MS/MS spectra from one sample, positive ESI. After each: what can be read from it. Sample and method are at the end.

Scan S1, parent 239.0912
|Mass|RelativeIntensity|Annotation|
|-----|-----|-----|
|193.086|1.000|C11H13O3+ (CH2O2 lost)|
|179.070|0.813|C10H11O3+ (C2H4O2 lost)|
|239.091|0.255|C12H15O5+ (precursor)|
|110.024|0.090||
|171.952|0.065||
Annotation: Likely formula C12H14O5 ([M+H]+, ion C12H15O5+). Estimated probability 0.84. Retention time: 228 s.
Possible structures for C12H14O5 [M+H]+ (probability): 3-(4-methoxyphenyl)pentanedioic acid, COc1ccc(C(CC(=O)O)CC(=O)O)cc1 35%; 3-carboxy-4-methyl-5-propylene-2-furanpropanoic acid, CC=Cc1oc(CCC(=O)O)c(C(=O)O)c1C 15%; 3,4-dimethyl-5-carboxyethyl-2-furanacrylic acid, Cc1c(C=CC(=O)O)oc(CCC(=O)O)c1C 11%; COc1cc2c(cc1CCC(=O)O)OCCO2 7%; COc1cc(CCC(=O)O)cc2c1OCCO2 6%; none of these 26%

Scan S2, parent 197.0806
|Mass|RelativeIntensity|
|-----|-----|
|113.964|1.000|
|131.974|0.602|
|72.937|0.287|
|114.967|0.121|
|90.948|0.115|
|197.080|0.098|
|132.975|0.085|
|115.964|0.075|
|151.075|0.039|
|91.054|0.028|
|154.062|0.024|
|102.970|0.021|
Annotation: Likely formula C10H12O4 ([M+H]+, ion C10H13O4+). Much of the strong signal is not assigned to this ion. Retention time: 199 s.

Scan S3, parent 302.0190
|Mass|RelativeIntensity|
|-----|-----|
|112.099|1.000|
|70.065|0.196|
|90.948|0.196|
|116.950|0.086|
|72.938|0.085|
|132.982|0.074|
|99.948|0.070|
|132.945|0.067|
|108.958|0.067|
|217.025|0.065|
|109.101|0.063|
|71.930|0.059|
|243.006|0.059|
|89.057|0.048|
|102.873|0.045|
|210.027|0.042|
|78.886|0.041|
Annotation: By mass alone: 70.065 C4H8N+. No formula scored well. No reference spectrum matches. Retention time: 185 s.

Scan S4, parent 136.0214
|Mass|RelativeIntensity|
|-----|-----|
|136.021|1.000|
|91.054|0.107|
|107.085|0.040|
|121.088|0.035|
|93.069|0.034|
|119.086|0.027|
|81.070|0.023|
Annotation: No formula scored well. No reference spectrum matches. Retention time: 181 s.

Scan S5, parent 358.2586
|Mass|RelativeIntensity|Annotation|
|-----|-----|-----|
|300.217|1.000|C16H30NO4+ (C3H6O lost)|
|254.212|0.446|C15H28NO2+|
|240.195|0.108|C14H26NO2+|
|66.586|0.052||
|99.392|0.051||
Annotation: Ion formula probably C19H36NO5+. Estimated probability 0.88. Retention time: 232 s.

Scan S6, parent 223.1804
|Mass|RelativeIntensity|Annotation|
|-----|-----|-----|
|69.045|1.000|C3H5N2+|
|223.180|0.710|C13H23N2O+ (precursor)|
|88.092|0.060||
|73.992|0.059||
|121.065|0.058|C8H9O+|
|129.156|0.056||
|95.875|0.055||
|60.951|0.044||
|70.908|0.044||
Annotation: Likely formula C13H22N2O ([M+H]+, ion C13H23N2O+). Estimated probability 0.81. Retention time: 209 s.

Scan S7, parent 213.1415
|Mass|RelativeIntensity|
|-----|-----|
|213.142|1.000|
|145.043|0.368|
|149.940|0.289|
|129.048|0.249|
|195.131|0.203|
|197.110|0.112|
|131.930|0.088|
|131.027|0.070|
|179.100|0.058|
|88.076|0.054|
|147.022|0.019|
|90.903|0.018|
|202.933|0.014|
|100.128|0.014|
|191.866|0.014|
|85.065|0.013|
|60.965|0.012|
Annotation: Precursor loses H2O to 195.131. No formula scored well. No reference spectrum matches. Retention time: 216 s.

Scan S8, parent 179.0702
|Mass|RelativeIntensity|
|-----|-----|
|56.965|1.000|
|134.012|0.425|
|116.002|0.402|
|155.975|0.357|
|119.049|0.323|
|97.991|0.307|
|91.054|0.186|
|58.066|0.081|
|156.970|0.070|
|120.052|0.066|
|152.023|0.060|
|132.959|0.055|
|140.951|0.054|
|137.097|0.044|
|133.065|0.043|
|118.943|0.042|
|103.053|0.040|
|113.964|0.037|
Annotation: Ion formula C10H11O3+; adduct and structure open. May be an in-source fragment. Much of the strong signal is not assigned to this ion. Retention time: 182 s.

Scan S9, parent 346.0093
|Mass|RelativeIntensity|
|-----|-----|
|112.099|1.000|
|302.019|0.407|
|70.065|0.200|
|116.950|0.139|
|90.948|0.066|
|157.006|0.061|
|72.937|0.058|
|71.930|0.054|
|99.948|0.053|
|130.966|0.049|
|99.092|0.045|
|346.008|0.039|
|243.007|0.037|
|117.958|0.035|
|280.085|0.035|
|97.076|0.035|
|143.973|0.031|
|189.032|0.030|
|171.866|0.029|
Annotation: Precursor loses CO2 to 302.019. By mass alone: 70.065 C4H8N+. No formula scored well. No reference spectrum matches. Retention time: 185 s.

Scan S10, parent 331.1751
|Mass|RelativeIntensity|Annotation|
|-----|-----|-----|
|69.034|1.000|C4H5O+|
|139.112|0.868|C9H15O+|
|129.054|0.400|C6H9O3+|
|71.049|0.315|C4H7O+|
|81.033|0.310|C5H5O+|
|83.049|0.208|C5H7O+|
|226.077|0.200||
Annotation: Ion formula probably C16H27O7+. This scan alone may not settle the call. Estimated probability 0.73. Retention time: 203 s.

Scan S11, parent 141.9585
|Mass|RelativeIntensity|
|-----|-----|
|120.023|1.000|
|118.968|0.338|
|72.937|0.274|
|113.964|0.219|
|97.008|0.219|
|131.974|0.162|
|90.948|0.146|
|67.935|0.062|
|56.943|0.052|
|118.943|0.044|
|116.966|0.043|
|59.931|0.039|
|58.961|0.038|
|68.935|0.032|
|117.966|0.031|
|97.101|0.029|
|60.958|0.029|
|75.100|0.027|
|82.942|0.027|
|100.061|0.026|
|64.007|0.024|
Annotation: Reads as inorganic or metal-containing ion. Estimated probability 0.80. Retention time: 174 s.

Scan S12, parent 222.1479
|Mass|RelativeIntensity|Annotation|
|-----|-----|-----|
|222.148|1.000|C13H20NO2+ (precursor)|
|190.122|0.818|C12H16NO+ (CH4O lost)|
|119.049|0.061|C8H7O+|
|178.123|0.056|C11H16NO+ (C2H4O lost)|
|58.066|0.036|C3H8N+|
Annotation: Ion formula C13H20NO2+; adduct and structure open. This scan alone may not settle the call. Estimated probability 0.96. Retention time: 178 s.

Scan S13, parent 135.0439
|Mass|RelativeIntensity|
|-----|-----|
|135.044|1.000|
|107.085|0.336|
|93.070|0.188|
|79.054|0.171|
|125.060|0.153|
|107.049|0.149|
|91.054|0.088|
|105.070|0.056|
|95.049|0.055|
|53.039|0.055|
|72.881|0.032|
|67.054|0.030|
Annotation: Ion formula C8H7O2+; adduct and structure open. Retention time: 195 s.

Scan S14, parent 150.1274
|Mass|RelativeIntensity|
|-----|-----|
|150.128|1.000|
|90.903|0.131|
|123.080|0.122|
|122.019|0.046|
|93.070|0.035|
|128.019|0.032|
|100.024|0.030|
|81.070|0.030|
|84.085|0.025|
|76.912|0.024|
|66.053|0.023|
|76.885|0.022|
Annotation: Ion formula probably C10H16N+. This scan alone may not settle the call. Retention time: 217 s.

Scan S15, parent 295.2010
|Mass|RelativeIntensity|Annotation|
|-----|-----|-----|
|69.045|1.000|C3H5N2+|
|295.201|0.912|C16H27N2O3+ (precursor)|
|135.117|0.039||
|195.138|0.027||
|119.085|0.024||
|230.273|0.021||
|153.963|0.020||
Annotation: Ion formula probably C16H27N2O3+. Estimated probability 0.59. Retention time: 207 s.

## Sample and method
Organism or sample type: Homo sapiens
Instrument: Q Exactive
Preparation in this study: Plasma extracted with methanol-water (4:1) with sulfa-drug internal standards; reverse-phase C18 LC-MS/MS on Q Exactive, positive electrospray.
Sample metadata: time: Visit2; clinical group: sleep deprivation; material: blood plasma; sampling clock time: 5:20; extract: methanol-water (4:1); method: C18 positive mode Q Exactive
Title: ONR Primary - Human-Plasma
Repository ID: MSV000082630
